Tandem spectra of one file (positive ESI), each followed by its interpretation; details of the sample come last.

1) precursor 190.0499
'162.056': 1.00 "C9H8NO2+ (loss of CO)" / '116.050': 0.14 "C8H6N+ (loss of C2H2O3)" / '144.045': 0.14 "C9H6NO+ (loss of CH2O2)" / '163.058': 0.11 / '134.062': 0.04 / '190.048': 0.02 / '145.043': 0.01
Assignment: [M+H]+ of C10H7NO3, probably Kynurenic acid, O=C(O)c1cc(=O)c2ccccc2[nH]1. Eluted at 78 s.
Possible structures for C10H7NO3 [M+H]+ (probability): 80% Kynurenic acid, O=C(O)c1cc(=O)c2ccccc2[nH]1; 5% 8-hydroxy-2-quinolinecarboxylic acid, O=C(O)c1ccc2cccc(O)c2n1; 15% something else

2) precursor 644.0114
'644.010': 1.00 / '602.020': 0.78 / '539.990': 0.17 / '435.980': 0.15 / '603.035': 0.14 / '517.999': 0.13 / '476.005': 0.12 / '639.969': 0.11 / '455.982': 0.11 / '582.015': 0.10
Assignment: Not annotated. Eluted at 95 s.

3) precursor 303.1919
'144.103': 1.00 "C7H14NO2+ (loss of C7H13NO3)" / '98.100': 0.27 / '158.118': 0.19 "C8H16NO2+ (loss of C6H11NO3)" / '145.106': 0.16 / '270.037': 0.10 / '110.077': 0.08 / '107.083': 0.06 / '120.083': 0.06 / '263.018': 0.05 / '161.135': 0.05
Assignment: Ion C14H27N2O5+, likely [M+H]+ of C14H26N2O5; structure open. This scan alone may not settle the call. Eluted at 133 s.

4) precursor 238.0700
'192.065': 1.00 "C10H10NO3+ (loss of CH2O2)" / '151.041': 0.29 / '193.065': 0.13 / '207.079': 0.08 / '118.064': 0.07 / '204.003': 0.07 / '102.093': 0.07 / '138.095': 0.07 / '166.966': 0.07 / '164.042': 0.06
Assignment: Ion C11H12NO5+, likely [M+H]+ of C11H11NO5; structure open. Likely class: Carboxylic acids and derivatives. This scan alone may not settle the call. Eluted at 134 s.
Possible structures for C11H11NO5 [M+H]+ (probability): 17% CC(C(=O)O)N1Cc2c(O)cc(O)cc2C1=O (in silico); 83% something else

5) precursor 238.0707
'192.065': 1.00 "C10H10NO3+ (loss of CH2O2)" / '151.041': 0.14 / '193.071': 0.13 / '164.035': 0.09 "C8H6NO3+ (loss of C3H6O2)" / '141.056': 0.05 "C7H9O3+ (loss of C4H3NO2)" / '165.019': 0.05 "C8H5O4+ (loss of C3H7NO)" / '149.024': 0.04 "C8H5O3+ (loss of C3H7NO2)" / '163.035': 0.04 / '225.004': 0.03 / '174.050': 0.03
Assignment: Ion C11H12NO5+, likely [M+H]+ of C11H11NO5; structure open. This scan alone may not settle the call. Eluted at 136 s.

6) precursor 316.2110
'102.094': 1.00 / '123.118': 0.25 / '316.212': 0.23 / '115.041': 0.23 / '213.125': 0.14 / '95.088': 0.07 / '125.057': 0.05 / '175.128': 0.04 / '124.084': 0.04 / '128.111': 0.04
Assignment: Ion formula probably C16H30NO5+. Some main peaks are unassigned, so the spectrum may be mixed. Eluted at 139 s.

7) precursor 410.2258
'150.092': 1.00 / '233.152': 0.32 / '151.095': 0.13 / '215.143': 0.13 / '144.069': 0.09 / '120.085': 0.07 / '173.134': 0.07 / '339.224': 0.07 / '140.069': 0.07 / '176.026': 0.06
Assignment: Fragments with one fitting formula: 150.092 C9H12NO+. Eluted at 142 s.

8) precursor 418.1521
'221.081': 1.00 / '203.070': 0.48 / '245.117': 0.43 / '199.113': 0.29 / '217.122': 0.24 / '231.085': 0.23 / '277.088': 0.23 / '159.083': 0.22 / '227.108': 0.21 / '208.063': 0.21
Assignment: Unassigned. Eluted at 143 s.

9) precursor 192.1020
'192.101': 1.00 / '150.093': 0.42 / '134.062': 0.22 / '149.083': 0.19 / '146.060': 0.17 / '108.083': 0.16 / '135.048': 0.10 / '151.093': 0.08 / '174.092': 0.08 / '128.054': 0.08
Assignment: Ion formula C11H14NO2+; adduct and structure open. This scan alone may not settle the call. Eluted at 143 s.

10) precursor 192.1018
'192.102': 1.00 "C11H14NO2+ (precursor)" / '150.091': 0.39 "C9H12NO+ (loss of C2H2O)" / '134.061': 0.28 "C8H8NO+ (loss of C3H6O)" / '146.060': 0.22 "C9H8NO+ (loss of C2H6O)" / '181.075': 0.19 / '107.072': 0.13 / '108.080': 0.07 / '135.046': 0.06 / '119.054': 0.05 / '151.079': 0.05
Assignment: Ion formula C11H14NO2+; adduct and structure open. This scan alone may not settle the call. Eluted at 144 s.

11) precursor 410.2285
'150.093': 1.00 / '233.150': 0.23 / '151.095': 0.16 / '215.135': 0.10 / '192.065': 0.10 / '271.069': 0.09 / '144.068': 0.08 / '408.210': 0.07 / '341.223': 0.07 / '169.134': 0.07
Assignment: Ion formula probably C20H32N3O6+. This scan alone may not settle the call. Some main peaks are unassigned, so the spectrum may be mixed. Eluted at 145 s.

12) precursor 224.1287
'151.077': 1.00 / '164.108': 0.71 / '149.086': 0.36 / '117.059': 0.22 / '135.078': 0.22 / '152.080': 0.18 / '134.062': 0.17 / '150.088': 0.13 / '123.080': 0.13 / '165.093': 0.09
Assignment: Ion formula C12H18NO3+; adduct and structure open. This scan alone may not settle the call. Some main peaks are unassigned, so the spectrum may be mixed. Eluted at 146 s.

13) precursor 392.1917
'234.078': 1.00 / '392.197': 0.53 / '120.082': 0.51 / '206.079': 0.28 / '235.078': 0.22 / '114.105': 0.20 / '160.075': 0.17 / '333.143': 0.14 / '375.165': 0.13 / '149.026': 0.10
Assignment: Neutral losses: NH3 to 375.165. Fragments with one fitting formula: 120.082 C8H10N+. Possible markers: 120.082 (phenylalanine immonium). Eluted at 147 s.

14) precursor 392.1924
'234.077': 1.00 "C12H12NO4+ (loss of C6H14N4O)" / '120.083': 0.51 / '392.190': 0.44 "C18H26N5O5+ (precursor)" / '114.106': 0.22 / '206.082': 0.18 "C11H12NO3+ (loss of C7H14N4O2)" / '333.146': 0.14 "C17H21N2O5+ (loss of CH5N3)" / '146.058': 0.13 / '235.077': 0.10 / '334.153': 0.09 "C15H20N5O4+ (loss of C3H6O)" / '149.022': 0.09
Assignment: Ion C18H26N5O5+, likely [M+H]+ of C18H25N5O5; structure open. Eluted at 148 s.
Possible structures for C18H25N5O5 [M+H]+ (probability): 43% Estatin A, N=C(N)NCCCCNC(=O)C(Cc1ccccc1)NC(=O)C1OC1C(=O)O; 14% NCCCCN=C(N)NC(=O)C(Cc1ccccc1)NC(=O)C1OC1C(=O)O; 43% something else

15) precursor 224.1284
'151.075': 1.00 "C9H11O2+ (loss of C3H7NO)" / '164.106': 0.58 "C10H14NO+ (loss of C2H4O2)" / '149.085': 0.35 "C9H11NO+•" / '133.088': 0.13 / '133.066': 0.11 / '132.084': 0.11 / '165.112': 0.11 / '150.090': 0.09 / '123.081': 0.09 "C8H11O+ (loss of C4H7NO2)" / '165.091': 0.07 "C10H13O2+ (loss of C2H5NO)"
Assignment: Ion formula probably C12H18NO3+. Eluted at 148 s.

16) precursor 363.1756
'204.086': 1.00 / '186.076': 0.43 "C8H12NO4+ (loss of C7H15NO4)" / '188.092': 0.23 "C8H14NO4+ (loss of C7H13NO4)" / '116.071': 0.18 "C5H10NO2+" / '174.076': 0.16 "C7H12NO4+ (loss of C8H15NO4)" / '363.172': 0.15 / '176.091': 0.15 "C7H14NO4+ (loss of C8H13NO4)" / '130.050': 0.15 "C5H8NO3+" / '140.071': 0.14 "C7H10NO2+" / '214.072': 0.14 "C9H12NO5+ (loss of C6H15NO3)"
Assignment: Ion formula probably C15H27N2O8+. Eluted at 155 s.

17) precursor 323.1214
'178.050': 1.00 "C9H8NO3+ (loss of C6H11NO3)" / '206.044': 0.15 "C10H8NO4+ (loss of C5H11NO2)" / '179.053': 0.14 / '210.036': 0.09 / '166.057': 0.06 / '131.051': 0.06 / '157.108': 0.05 / '216.019': 0.05 / '307.157': 0.04 / '177.971': 0.04
Assignment: Ion formula probably C15H19N2O6+. This scan alone may not settle the call. Eluted at 156 s.

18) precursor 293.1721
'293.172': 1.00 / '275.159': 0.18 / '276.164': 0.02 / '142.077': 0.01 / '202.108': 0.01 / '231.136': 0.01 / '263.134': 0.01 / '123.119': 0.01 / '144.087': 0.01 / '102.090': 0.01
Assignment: Ion formula C15H26NaO4+; adduct and structure open. This scan alone may not settle the call. Eluted at 167 s.

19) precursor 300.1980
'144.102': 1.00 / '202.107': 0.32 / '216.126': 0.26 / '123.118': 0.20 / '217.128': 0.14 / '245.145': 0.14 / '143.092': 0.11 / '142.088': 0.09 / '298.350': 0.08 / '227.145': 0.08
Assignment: Fragments with one fitting formula: 123.118 C9H15+. Eluted at 168 s.

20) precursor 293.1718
'293.172': 1.00 "C15H26NaO4+ (precursor)" / '275.162': 0.14 "C15H24NaO3+ (loss of H2O)" / '202.107': 0.05 / '276.168': 0.02 / '247.070': 0.02 / '173.132': 0.01 / '193.017': 0.01 / '257.138': 0.01 / '130.059': 0.01 / '246.058': 0.01
Assignment: Ion formula probably C15H26NaO4+. Eluted at 169 s.

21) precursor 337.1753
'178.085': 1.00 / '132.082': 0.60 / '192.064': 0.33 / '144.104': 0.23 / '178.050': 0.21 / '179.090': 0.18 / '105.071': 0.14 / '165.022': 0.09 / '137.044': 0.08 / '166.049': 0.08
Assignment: Ion formula probably C17H25N2O5+. This scan alone may not settle the call. Eluted at 172 s.

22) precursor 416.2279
'202.107': 1.00 "C9H16NO4+" / '248.114': 0.48 "C10H18NO6+ (loss of C10H16O2)" / '216.123': 0.43 "C10H18NO4+" / '145.051': 0.25 / '166.064': 0.19 / '110.071': 0.17 / '159.066': 0.13 "C7H11O4+" / '261.135': 0.13 "C12H21O6+ (loss of C8H13NO2)" / '228.127': 0.12 / '220.108': 0.11
Assignment: Ion C20H34NO8+, likely [M+H]+ of C20H33NO8; structure open. This scan alone may not settle the call. Eluted at 172 s.
Possible structures for C20H33NO8 [M+H]+ (probability): 16% COC(=O)CCC(=O)OCCN1C(C)(C)CC(OC(=O)CCC(=O)O)CC1(C)C (in silico); 84% something else

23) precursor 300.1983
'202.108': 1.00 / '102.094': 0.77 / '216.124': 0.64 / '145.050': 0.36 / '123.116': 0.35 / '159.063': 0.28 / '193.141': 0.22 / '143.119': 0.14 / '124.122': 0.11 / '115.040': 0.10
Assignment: Fragments with one fitting formula: 123.116 C9H15+. Eluted at 173 s.

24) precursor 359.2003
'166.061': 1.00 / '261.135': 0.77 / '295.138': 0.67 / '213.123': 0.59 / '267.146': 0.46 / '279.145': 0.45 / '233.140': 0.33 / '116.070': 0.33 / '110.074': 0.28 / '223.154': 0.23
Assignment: Fragments with one fitting formula: 116.070 C5H10NO2+. Eluted at 174 s.

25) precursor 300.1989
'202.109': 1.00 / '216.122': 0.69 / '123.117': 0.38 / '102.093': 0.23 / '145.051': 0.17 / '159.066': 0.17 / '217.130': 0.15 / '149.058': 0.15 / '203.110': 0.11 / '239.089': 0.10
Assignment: Fragments with one fitting formula: 123.117 C9H15+. Eluted at 175 s.

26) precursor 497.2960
'213.123': 1.00 "C10H17N2O3+" / '144.103': 0.64 "C7H14NO2+" / '214.127': 0.15 / '116.072': 0.12 / '257.187': 0.08 "C13H25N2O3+" / '145.105': 0.03 / '178.052': 0.03 / '283.111': 0.01 / '258.184': 0.01 / '215.134': 0.01
Assignment: Ion formula probably C24H41N4O7+. Eluted at 177 s.

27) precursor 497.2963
'213.123': 1.00 "C10H17N2O3+" / '144.103': 0.59 / '116.072': 0.15 "C5H10NO2+" / '214.126': 0.14 / '495.251': 0.04 / '145.102': 0.04 / '133.100': 0.03 / '257.182': 0.03 / '142.089': 0.02 / '207.060': 0.01
Assignment: Ion C24H41N4O7+, likely [M+H]+ of C24H40N4O7; structure open. Likely class: Polypeptides. Eluted at 178 s.

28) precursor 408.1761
'166.050': 1.00 "C8H8NO3+" / '152.107': 0.27 "C9H14NO+" / '204.066': 0.24 "C11H10NO3+" / '167.053': 0.10 / '345.142': 0.06 / '232.060': 0.05 "C12H10NO4+ (loss of C7H16N2O3)" / '234.112': 0.03 / '205.070': 0.03 / '148.113': 0.03 / '249.088': 0.03
Assignment: Ion formula probably C19H26N3O7+. Eluted at 187 s.

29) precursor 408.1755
'166.050': 1.00 "C8H8NO3+" / '152.108': 0.30 "C9H14NO+" / '204.065': 0.19 / '234.112': 0.12 "C13H16NO3+ (loss of C6H10N2O4)" / '167.054': 0.08 / '232.058': 0.03 / '259.070': 0.03 / '345.146': 0.03 / '153.110': 0.02 / '277.078': 0.02
Assignment: Ion formula probably C19H26N3O7+. Eluted at 188 s.

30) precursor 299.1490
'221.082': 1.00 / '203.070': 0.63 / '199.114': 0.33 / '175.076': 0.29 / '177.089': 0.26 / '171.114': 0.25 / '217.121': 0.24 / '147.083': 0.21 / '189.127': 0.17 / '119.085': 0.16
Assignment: Neutral losses: C6H12O6 to 119.085. Fragments with one fitting formula: 119.085 C9H11+. Eluted at 190 s.

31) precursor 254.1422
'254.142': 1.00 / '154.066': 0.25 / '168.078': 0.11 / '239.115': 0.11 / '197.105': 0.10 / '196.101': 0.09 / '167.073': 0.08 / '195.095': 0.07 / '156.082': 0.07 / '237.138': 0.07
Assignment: No annotation. Eluted at 197 s.

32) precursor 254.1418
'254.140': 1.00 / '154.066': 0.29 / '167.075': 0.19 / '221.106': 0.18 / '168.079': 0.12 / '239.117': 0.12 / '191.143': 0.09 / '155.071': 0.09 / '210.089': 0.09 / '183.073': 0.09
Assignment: Not annotated. Eluted at 198 s.

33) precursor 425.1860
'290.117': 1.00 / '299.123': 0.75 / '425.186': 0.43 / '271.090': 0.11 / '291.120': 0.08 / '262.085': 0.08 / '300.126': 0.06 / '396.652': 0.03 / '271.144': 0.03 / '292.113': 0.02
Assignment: Formula candidates: C24H26FN2O4+ 0.20. Eluted at 202 s.

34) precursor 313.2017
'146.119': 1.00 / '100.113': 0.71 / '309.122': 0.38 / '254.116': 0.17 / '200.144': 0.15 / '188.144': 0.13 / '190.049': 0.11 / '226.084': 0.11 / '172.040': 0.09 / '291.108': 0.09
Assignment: Fragments with one fitting formula: 146.119 C7H16NO2+. Eluted at 206 s.

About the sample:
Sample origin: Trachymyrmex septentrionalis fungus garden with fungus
Acquired on: maXis
Strain: JKS1884
Extract: dichloromethane-methanol 2:1
Method: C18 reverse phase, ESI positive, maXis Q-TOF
Material: fungus garden
Data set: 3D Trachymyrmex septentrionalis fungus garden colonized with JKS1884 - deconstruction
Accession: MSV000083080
